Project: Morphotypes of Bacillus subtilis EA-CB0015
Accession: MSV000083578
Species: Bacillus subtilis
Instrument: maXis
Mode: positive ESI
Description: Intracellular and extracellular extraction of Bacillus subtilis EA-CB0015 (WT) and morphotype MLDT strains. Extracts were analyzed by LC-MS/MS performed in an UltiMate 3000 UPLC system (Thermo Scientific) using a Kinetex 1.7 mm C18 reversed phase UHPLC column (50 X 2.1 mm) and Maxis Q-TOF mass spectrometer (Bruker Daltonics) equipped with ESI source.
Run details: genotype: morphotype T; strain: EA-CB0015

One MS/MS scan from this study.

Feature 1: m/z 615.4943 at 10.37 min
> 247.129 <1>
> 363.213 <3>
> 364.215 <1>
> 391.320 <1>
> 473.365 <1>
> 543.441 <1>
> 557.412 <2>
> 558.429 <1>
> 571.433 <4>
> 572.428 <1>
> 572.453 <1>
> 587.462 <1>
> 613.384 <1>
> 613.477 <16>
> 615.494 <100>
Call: Candidate ion formulas, none certain: C34H67N2O7+, score 0.20. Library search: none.
